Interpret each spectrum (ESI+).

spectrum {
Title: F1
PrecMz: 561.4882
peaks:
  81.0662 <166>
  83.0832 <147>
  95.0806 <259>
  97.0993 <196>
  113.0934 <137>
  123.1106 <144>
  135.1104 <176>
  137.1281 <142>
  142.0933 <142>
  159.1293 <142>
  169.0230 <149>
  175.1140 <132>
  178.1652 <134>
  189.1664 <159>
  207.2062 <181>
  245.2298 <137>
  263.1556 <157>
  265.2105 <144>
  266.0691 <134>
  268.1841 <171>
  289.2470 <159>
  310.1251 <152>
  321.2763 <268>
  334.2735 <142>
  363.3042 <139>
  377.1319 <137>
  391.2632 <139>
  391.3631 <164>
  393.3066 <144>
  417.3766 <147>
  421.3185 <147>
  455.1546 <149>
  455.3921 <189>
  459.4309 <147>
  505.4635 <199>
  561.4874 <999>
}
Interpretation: Tentative composition C36H65O4+. Much of the strong signal is not assigned to this ion. RT 7.2 min.

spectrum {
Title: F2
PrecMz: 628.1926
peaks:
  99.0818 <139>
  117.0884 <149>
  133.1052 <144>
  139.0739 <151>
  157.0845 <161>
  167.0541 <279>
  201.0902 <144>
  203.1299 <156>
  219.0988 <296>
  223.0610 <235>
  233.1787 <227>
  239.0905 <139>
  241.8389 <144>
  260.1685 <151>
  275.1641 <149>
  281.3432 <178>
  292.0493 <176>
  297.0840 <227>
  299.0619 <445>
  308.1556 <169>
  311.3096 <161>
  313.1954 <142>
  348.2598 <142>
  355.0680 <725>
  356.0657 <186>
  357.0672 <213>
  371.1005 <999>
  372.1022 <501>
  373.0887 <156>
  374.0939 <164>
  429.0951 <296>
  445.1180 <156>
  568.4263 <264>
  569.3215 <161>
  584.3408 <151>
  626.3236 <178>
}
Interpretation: Fragments with one fitting formula: 99.0818 C6H11O+. RT 9.5 min.

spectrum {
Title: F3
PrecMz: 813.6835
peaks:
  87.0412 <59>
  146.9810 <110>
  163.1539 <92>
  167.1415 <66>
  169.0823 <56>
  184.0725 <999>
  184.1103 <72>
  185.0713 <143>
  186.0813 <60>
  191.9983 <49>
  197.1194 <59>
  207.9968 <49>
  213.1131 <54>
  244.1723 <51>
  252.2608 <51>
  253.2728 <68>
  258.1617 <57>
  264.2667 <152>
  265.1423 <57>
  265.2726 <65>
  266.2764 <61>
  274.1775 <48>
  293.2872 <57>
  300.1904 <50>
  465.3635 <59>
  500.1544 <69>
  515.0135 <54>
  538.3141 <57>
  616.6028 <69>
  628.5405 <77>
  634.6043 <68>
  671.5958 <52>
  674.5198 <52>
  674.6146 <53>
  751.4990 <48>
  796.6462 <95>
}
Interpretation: Likely the lipid SM 42:2;O2 (C47H93N2O6P, [M+H]+). RT 9.5 min.
Annotated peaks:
- 628.5405 C37H75NO4P+
- 616.6028 C41H78NO2+
- 264.2667 C18H34N+
- 184.1103 C6H19NO3P+
- 184.0725 C5H15NO4P+

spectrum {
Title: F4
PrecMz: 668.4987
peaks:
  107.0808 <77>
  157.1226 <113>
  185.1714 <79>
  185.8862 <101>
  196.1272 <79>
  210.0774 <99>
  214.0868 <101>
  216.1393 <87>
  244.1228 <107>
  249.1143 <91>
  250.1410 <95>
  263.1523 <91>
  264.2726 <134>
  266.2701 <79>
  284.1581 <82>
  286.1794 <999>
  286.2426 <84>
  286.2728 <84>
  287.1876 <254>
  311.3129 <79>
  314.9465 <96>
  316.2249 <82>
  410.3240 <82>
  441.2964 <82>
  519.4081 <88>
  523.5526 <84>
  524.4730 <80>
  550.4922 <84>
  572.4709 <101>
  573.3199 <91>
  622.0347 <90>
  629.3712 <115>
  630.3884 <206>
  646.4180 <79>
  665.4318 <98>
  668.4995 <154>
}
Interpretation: Formula candidates: C36H72NNaO6P+, score 0.10. Fragments with one fitting formula: 107.0808 C3H11N2O2+. RT 10.2 min.

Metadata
Species named by the depositors: Homo sapiens
MS platform: maXis
Preparation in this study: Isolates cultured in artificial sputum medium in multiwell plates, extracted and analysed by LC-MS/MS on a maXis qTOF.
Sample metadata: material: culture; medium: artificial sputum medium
Data set: CF Strains ASM Media
